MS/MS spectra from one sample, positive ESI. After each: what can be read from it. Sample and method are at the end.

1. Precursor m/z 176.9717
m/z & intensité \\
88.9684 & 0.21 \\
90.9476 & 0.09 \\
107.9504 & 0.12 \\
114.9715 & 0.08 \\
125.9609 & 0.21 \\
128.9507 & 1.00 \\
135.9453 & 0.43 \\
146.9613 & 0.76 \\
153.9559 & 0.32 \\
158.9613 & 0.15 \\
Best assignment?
Likely inorganic or metal-containing ion. (p = 0.80). RT = 3.9 min

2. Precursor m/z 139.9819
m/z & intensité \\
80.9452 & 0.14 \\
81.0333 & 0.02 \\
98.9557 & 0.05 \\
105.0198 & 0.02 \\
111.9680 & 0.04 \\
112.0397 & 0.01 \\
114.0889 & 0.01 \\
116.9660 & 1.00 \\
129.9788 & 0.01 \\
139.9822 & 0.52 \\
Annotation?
Likely inorganic or metal-containing ion. (p = 0.80). RT = 4.1 min

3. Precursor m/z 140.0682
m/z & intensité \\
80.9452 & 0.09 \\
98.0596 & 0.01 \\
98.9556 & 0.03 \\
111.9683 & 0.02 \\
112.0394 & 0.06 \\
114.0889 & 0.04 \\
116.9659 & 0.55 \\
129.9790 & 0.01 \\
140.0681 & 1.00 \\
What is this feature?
Likely inorganic or metal-containing ion. (p = 0.80). RT = 3.5 min

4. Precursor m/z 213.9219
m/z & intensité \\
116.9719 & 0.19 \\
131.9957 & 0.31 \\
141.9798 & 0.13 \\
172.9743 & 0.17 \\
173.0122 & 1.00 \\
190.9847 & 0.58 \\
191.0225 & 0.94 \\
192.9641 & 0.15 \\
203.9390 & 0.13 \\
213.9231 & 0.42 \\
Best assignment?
Likely inorganic or metal-containing ion. (p = 0.80). RT = 3.7 min

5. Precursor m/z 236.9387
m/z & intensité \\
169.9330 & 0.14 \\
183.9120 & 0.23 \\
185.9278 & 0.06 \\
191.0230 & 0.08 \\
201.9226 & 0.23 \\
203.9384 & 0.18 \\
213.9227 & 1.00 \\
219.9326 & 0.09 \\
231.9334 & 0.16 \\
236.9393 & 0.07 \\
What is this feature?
Likely inorganic or metal-containing ion. (p = 0.80). RT = 4.0 min

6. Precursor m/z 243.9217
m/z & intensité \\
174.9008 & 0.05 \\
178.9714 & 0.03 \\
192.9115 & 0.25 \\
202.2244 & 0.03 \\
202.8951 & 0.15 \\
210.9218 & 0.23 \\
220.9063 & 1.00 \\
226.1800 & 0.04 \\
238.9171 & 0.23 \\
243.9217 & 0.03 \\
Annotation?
Likely inorganic or metal-containing ion. (p = 0.80). RT = 3.8 min

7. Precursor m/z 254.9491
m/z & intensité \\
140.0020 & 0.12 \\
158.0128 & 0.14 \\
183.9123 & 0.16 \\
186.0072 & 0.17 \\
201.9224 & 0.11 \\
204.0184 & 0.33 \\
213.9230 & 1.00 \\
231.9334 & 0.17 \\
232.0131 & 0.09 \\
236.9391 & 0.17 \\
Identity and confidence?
Likely inorganic or metal-containing ion. A better scan would help confirm this. (p = 0.77). RT = 3.4 min

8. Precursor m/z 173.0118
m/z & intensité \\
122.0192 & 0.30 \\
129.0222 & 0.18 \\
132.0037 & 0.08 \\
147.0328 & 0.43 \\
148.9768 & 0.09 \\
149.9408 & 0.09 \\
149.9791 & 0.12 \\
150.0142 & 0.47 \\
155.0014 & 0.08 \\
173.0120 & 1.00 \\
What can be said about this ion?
Neutral losses: H2O to 155.0014, CO2 to 129.0222. RT = 4.0 min

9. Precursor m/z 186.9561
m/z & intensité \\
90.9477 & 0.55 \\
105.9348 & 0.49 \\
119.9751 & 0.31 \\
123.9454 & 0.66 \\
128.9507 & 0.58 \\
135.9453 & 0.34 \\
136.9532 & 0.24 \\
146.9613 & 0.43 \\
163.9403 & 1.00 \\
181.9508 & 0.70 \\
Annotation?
Likely inorganic or metal-containing ion. (p = 0.80). RT = 3.9 min

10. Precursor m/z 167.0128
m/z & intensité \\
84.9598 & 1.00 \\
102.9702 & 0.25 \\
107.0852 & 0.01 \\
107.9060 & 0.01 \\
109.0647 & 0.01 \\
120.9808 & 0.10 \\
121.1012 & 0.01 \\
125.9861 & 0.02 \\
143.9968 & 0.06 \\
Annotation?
Likely inorganic or metal-containing ion. (p = 0.80). RT = 4.1 min

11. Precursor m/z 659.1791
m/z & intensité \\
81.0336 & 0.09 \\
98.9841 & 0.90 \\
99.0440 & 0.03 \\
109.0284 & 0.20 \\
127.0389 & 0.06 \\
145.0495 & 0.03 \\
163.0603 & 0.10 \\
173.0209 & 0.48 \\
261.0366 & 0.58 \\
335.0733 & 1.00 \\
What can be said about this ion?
Best ion formula, uncertain: C21H40O21P+. (p = 0.83). RT = 3.9 min.
Fragment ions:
  81.0336 = C5H5O+
  98.9841 = H4O4P+
  109.0284 = C6H5O2+
  127.0389 = C6H7O3+
  163.0603 = C6H11O5+
  173.0209 = C3H10O6P+
  261.0366 = C6H14O9P+
  335.0733 = C9H20O11P+

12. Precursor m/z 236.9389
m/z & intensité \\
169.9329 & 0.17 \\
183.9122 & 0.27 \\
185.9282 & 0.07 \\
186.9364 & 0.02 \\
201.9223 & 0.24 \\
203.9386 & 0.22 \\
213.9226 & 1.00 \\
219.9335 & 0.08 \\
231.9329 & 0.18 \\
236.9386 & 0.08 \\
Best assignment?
Likely inorganic or metal-containing ion. (p = 0.80). RT = 3.5 min

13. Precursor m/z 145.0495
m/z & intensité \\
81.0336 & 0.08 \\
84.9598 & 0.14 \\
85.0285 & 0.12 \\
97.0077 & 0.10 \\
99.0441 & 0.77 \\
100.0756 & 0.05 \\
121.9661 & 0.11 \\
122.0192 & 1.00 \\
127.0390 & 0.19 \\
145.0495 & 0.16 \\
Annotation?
The ion is C6H9O4+. Much of the strong signal is not assigned to this ion. RT = 4.1 min

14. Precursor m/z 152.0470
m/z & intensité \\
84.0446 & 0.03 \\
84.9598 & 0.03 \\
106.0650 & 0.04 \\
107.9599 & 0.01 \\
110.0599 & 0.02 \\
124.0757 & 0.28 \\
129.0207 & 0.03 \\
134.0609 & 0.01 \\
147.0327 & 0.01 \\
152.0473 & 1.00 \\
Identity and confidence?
Low-mass fragments fit 84.0446 C4H6NO+. RT = 3.5 min

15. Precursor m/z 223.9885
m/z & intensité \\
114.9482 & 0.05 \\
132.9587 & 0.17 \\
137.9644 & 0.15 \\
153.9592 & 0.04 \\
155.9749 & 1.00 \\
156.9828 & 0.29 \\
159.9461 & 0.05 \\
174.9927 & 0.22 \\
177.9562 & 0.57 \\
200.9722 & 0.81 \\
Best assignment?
Likely inorganic or metal-containing ion. (p = 0.80). RT = 3.4 min

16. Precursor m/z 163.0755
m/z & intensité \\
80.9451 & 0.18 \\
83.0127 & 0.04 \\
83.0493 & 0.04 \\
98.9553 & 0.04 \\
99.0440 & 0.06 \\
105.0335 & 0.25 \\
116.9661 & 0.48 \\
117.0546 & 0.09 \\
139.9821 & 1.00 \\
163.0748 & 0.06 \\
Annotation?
Best ion formula, uncertain: C10H11O2+. May be an in-source fragment. Much of the strong signal is not assigned to this ion. RT = 3.6 min

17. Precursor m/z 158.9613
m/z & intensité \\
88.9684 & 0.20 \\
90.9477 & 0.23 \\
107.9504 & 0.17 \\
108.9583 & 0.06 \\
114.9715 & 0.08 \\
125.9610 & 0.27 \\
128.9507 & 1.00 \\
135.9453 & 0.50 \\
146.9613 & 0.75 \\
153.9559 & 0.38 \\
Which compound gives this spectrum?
Likely inorganic or metal-containing ion. (p = 0.80). RT = 4.0 min

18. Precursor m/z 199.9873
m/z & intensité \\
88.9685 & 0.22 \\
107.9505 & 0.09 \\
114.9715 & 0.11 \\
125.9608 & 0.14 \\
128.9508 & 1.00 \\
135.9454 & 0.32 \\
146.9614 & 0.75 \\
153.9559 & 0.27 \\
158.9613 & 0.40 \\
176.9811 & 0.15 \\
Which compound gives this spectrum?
Likely inorganic or metal-containing ion. (p = 0.80). RT = 3.6 min

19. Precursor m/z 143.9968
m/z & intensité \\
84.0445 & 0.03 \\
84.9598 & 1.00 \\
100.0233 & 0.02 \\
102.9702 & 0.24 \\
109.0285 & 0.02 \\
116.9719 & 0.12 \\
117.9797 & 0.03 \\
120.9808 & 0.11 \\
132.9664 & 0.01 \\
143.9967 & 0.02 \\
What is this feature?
Likely inorganic or metal-containing ion. (p = 0.80). RT = 3.5 min

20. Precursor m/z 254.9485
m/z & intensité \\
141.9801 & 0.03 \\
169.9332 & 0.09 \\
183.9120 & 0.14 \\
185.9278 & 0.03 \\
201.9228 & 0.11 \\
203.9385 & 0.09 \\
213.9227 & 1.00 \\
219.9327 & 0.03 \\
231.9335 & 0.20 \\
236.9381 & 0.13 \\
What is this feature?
Likely inorganic or metal-containing ion. (p = 0.80). RT = 3.8 min

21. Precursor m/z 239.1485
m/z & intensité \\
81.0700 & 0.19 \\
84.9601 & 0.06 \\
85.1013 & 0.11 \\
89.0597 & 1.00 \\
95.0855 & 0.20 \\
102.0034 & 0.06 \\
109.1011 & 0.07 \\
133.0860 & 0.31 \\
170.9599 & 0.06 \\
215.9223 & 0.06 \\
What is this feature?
[M+H]+ of C10H22O6, probably pentaethylene glycol, OCCOCCOCCOCCOCCO. Likely class: Organooxygen compounds. (p = 0.74). RT = 3.8 min.
Possible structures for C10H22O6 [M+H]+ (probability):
  pentaethylene glycol, OCCOCCOCCOCCOCCO: 0.74
  none of these: 0.26
Fragment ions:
  81.0700 = C6H9+
  85.1013 = C6H13+
  89.0597 = C4H9O2+ (*CCOCCO)
  95.0855 = C7H11+
  109.1011 = C8H13+
  133.0860 = C6H13O3+ (*CCOCCOCCO)

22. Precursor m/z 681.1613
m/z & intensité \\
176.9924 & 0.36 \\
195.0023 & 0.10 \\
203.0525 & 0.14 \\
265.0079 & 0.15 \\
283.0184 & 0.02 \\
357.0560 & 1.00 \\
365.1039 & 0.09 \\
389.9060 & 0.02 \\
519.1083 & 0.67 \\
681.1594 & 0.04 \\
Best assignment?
Likely formula C21H39O21P ([M+Na]+, ion C21H39NaO21P+). Another ion of the same compound would help confirm this. (p = 0.77). RT = 4.0 min.
Fragment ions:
  176.9924 = C3H7NaO5P+
  195.0023 = C3H9NaO6P+
  203.0525 = C6H12NaO6+
  265.0079 = C6H11NaO8P+
  357.0560 = C9H19NaO11P+
  519.1083 = C15H29NaO16P+
  681.1594 = precursor

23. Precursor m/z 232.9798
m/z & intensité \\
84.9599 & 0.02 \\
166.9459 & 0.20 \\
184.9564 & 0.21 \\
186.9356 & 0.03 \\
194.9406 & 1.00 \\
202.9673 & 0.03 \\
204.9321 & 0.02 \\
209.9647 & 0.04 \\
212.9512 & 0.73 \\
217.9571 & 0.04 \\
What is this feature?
Likely inorganic or metal-containing ion. (p = 0.80). RT = 3.6 min

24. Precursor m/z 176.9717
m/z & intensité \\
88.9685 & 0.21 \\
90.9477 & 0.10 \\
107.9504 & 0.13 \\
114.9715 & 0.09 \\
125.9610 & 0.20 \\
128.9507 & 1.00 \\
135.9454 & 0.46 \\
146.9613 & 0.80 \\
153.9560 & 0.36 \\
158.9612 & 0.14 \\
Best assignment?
Likely inorganic or metal-containing ion. (p = 0.80). RT = 3.4 min

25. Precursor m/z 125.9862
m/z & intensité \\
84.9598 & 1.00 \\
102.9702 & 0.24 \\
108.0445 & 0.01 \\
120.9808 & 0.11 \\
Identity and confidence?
Reads as calcium adduct ion (CaC3H4NO2+). (p = 0.65). RT = 3.9 min

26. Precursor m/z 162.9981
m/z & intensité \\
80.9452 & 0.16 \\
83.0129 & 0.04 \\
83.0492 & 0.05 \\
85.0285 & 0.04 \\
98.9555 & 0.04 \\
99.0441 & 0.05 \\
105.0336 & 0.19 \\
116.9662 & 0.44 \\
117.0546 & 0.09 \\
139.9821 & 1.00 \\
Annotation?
Likely inorganic or metal-containing ion. (p = 0.80). RT = 4.0 min

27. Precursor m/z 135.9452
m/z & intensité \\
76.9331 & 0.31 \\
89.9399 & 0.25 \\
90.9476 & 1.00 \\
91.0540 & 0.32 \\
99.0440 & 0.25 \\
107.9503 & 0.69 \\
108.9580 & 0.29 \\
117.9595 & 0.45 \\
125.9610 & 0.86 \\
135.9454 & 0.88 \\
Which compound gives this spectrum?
Likely inorganic or metal-containing ion. (p = 0.80). RT = 3.7 min

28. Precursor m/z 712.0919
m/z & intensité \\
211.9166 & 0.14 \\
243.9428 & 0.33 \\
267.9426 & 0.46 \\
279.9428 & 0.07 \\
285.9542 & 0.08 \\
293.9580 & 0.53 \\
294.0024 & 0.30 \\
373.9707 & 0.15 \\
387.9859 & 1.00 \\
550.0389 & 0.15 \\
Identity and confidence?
Neutral losses: C6H10O5 to 550.0389, C12H20O10 to 387.9859. RT = 4.0 min

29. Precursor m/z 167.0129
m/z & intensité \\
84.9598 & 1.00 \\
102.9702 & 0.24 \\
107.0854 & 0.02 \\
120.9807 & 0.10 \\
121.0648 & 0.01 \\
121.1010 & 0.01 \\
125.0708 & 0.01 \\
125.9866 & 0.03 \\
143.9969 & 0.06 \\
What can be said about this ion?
Likely inorganic or metal-containing ion. (p = 0.80). RT = 3.7 min

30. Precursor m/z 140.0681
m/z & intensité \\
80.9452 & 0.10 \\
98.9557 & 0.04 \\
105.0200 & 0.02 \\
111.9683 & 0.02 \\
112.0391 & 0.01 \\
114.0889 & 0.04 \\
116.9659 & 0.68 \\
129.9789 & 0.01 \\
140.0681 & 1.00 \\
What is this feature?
Likely inorganic or metal-containing ion. (p = 0.80). RT = 3.9 min
